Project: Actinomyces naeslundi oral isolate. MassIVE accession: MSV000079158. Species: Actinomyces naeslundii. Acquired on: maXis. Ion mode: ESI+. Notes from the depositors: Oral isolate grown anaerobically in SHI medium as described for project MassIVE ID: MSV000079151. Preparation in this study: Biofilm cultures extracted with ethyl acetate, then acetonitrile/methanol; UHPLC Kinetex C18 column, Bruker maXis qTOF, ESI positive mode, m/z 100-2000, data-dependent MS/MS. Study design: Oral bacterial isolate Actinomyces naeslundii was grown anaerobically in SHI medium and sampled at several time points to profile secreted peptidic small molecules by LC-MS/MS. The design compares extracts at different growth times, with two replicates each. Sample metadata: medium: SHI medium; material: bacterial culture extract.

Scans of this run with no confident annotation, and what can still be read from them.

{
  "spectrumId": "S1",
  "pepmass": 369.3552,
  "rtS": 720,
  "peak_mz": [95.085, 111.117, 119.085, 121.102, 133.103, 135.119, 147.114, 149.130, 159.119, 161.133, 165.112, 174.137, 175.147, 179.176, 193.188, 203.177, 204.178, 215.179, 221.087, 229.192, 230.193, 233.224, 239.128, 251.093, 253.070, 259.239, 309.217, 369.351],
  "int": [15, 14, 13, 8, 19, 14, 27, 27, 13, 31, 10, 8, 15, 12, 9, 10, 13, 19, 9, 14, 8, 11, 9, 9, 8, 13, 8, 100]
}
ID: Best ion formula, uncertain: C27H45+.

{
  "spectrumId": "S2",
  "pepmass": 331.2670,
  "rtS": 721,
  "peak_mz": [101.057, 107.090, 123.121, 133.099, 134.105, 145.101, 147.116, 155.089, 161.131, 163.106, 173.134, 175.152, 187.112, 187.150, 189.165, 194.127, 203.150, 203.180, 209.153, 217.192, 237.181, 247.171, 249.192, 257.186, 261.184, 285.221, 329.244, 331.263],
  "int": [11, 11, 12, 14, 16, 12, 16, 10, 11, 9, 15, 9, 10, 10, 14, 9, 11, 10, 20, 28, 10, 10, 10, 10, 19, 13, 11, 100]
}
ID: Best ion formula, uncertain: C22H35O2+. This scan alone may not settle the call.

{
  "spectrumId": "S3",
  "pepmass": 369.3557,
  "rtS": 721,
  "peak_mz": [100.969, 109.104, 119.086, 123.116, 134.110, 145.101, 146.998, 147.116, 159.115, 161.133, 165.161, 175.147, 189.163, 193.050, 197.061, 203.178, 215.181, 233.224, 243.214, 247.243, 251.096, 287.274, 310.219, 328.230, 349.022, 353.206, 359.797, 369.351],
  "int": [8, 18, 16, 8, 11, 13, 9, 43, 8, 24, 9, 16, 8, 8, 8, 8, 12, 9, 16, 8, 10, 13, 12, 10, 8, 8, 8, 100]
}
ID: Best ion formula, uncertain: C27H45+. This scan alone may not settle the call.

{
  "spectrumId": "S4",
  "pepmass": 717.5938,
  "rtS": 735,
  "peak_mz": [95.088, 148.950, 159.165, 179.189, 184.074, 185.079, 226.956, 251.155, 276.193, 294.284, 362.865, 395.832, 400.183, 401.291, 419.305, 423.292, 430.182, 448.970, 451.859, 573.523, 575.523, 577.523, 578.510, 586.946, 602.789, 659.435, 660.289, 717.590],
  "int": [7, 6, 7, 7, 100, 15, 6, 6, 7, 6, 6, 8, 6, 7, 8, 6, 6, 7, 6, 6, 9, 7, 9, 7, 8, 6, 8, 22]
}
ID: Best ion formula, uncertain: C40H82N2O6P+.

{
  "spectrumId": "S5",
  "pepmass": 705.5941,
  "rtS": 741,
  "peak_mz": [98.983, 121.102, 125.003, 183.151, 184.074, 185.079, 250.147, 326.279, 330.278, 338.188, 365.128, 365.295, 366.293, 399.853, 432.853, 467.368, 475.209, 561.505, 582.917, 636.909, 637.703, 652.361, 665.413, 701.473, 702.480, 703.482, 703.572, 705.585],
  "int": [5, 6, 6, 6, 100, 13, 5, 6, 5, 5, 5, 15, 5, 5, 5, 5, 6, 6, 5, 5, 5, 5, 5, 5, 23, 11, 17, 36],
  "label": ["H4O4P+", "", "", "", "C12H10NO+", "", "", "", "C22H36NO+", "", "", "", "", "", "", "", "", "", "", "", "", "", "", "", "", "", "", "C39H82N2O6P+ (precursor)"]
}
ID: Likely the lipid SM 34:0;O2 (C39H81N2O6P, [M+H]+). Estimated probability 0.74.

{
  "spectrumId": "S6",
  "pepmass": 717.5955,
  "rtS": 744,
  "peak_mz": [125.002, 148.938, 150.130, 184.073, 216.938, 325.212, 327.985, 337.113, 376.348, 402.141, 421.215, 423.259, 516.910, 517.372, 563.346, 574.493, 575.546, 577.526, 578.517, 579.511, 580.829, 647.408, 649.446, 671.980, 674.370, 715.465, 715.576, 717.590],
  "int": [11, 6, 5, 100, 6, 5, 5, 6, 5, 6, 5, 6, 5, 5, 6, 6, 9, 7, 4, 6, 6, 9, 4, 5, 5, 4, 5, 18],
  "label": ["", "", "", "C5H15NO4P+", "", "", "", "", "", "", "", "C19H40N2O6P+", "", "", "", "C33H69NO4P+", "C37H71N2O2+", "C36H69N2O3+", "", "C33H72O5P+", "", "", "", "", "", "", "", "C40H82N2O6P+ (precursor)"]
}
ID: Likely the lipid SM 35:1;O2 (C40H81N2O6P, [M+H]+). Estimated probability 0.74.

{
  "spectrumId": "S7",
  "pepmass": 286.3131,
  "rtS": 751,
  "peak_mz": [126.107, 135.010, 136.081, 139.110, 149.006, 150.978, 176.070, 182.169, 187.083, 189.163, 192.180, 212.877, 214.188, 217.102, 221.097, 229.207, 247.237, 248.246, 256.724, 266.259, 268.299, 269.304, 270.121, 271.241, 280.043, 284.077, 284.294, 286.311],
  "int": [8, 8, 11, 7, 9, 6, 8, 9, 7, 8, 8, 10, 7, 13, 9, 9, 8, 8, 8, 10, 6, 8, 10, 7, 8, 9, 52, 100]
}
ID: Ion formula C18H40NO+; adduct and structure open. This scan alone may not settle the call.

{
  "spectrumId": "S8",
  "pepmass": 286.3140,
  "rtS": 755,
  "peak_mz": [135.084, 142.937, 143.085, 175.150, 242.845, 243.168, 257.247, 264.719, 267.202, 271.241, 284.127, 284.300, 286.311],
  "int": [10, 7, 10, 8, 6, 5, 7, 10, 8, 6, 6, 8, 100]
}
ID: Ion formula C18H40NO+; adduct and structure open. This scan alone may not settle the call.

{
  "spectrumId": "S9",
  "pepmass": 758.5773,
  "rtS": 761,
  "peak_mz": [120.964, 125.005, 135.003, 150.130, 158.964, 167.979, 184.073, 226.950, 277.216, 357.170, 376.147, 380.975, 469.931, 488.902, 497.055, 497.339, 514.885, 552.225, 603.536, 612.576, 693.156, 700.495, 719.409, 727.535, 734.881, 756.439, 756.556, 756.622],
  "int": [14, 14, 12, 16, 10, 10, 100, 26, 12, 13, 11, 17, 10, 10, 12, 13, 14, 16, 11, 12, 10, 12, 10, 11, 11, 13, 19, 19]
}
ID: Best ion formula, uncertain: C42H81NO8P+. This spectrum alone may not be enough to confirm it.

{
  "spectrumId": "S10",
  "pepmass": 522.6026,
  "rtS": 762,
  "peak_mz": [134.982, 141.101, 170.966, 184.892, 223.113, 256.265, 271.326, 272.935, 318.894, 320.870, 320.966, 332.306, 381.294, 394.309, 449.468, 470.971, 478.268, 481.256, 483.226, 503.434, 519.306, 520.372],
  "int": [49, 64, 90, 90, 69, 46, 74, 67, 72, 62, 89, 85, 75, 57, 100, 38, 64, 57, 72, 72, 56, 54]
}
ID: Best ion formula, uncertain: C36H76N+. This scan alone may not settle the call.

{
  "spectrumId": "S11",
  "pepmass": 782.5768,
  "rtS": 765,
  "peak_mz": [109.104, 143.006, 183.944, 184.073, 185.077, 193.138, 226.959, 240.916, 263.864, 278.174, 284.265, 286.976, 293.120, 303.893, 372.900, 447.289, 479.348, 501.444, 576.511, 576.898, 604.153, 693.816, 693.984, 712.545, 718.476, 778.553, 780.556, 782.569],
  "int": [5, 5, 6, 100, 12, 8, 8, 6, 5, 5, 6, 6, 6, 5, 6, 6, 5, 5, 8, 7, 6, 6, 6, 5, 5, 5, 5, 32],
  "label": ["", "", "", "C5H15NO4P+", "", "", "", "", "", "C16H24NO3+", "", "", "", "", "", "", "C25H52O6P+", "", "C33H71NO4P+", "", "", "", "", "", "", "", "", "C44H81NO8P+ (precursor)"]
}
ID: Likely the lipid PC 36:4 (C44H80NO8P, [M+H]+). Estimated probability 0.74.

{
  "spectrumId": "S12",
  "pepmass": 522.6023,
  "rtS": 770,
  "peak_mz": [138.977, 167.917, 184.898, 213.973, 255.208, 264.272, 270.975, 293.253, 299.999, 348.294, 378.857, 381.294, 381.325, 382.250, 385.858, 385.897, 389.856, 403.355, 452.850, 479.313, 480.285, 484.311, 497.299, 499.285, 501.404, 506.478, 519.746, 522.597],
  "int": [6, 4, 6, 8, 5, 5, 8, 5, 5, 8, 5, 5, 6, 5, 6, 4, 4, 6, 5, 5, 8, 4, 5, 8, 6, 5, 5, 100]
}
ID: Best ion formula, uncertain: C36H76N+. This scan alone may not settle the call.

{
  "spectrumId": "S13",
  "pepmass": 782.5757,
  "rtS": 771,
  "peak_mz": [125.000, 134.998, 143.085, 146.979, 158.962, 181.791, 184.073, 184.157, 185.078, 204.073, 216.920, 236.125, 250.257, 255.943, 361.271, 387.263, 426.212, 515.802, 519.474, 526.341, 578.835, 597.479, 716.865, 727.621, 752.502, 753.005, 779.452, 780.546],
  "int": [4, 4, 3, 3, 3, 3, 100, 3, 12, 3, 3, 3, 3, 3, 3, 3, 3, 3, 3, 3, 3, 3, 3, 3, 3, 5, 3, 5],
  "label": ["C2H6O4P+", "", "", "", "", "", "C5H15NO4P+", "", "", "", "", "", "", "", "", "", "", "", "", "", "", "", "", "", "", "", "", ""]
}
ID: Likely the lipid PC 36:4 (C44H80NO8P, [M+H]+). Estimated probability 0.74.

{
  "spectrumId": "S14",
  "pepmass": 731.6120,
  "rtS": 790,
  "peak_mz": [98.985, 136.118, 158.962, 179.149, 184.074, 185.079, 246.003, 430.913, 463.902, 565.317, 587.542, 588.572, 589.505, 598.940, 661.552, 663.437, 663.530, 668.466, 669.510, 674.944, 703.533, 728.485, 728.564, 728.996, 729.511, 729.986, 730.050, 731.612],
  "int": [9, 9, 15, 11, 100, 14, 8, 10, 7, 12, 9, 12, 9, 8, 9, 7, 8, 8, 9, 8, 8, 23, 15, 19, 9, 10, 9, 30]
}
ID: Best ion formula, uncertain: C41H84N2O6P+.

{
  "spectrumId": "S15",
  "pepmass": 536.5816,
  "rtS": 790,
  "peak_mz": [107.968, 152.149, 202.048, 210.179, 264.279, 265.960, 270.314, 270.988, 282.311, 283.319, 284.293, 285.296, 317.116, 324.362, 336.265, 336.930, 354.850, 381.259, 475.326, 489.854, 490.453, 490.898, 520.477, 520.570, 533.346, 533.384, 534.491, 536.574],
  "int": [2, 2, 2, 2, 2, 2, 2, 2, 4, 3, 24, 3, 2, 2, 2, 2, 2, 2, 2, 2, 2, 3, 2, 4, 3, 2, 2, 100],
  "label": ["", "", "", "", "", "", "C18H40N+", "", "", "", "C18H38NO+", "", "", "C22H46N+", "", "", "", "", "", "", "", "", "", "", "", "", "", "C36H74NO+ (precursor)"]
}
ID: Best ion formula, uncertain: C36H74NO+. Estimated probability 0.57.
Chance of each structure for C36H73NO [M+H]+: N-octadecyloctadecanamide, CCCCCCCCCCCCCCCCCCNC(=O)CCCCCCCCCCCCCCCCC 0.38; 16-methyl-N-(16-methylheptadecyl)heptadecanamide, CC(C)CCCCCCCCCCCCCCCNC(=O)CCCCCCCCCCCCCCC(C)C 0.03; not listed 0.59

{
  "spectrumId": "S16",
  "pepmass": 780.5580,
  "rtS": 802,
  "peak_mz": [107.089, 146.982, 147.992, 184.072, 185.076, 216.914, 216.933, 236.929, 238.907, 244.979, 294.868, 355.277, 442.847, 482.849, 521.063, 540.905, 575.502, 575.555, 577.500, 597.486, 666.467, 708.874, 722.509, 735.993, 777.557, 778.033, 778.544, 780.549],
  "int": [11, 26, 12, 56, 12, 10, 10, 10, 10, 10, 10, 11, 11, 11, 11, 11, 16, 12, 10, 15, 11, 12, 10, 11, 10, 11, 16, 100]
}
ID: Best ion formula, uncertain: C42H80NNaO8P+. Another ion of the same compound would help confirm this.

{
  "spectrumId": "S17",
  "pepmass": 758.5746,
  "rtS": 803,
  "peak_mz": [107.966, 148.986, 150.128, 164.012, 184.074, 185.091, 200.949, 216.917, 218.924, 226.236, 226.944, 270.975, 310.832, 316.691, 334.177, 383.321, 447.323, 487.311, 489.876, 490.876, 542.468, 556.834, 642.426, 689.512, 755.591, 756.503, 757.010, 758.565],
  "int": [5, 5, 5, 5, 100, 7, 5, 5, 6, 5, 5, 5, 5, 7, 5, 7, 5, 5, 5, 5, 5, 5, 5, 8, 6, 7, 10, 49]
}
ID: Best ion formula, uncertain: C42H81NO8P+.

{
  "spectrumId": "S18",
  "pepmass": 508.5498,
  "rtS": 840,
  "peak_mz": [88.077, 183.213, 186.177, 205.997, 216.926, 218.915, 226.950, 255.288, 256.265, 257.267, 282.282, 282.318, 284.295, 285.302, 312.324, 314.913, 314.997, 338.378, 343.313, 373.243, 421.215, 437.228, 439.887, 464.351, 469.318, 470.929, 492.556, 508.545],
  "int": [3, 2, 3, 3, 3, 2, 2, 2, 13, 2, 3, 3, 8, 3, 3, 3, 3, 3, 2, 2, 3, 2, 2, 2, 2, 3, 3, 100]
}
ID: Best ion formula, uncertain: C34H70NO+. This scan alone may not settle the call.

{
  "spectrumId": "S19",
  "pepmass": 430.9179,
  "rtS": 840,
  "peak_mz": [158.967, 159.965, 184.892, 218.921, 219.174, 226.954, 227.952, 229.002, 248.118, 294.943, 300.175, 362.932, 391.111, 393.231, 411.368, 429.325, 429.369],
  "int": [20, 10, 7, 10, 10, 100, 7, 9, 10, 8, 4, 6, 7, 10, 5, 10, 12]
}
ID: Reads as inorganic or metal-containing ion. This scan alone may not settle the call. Estimated probability 0.68.
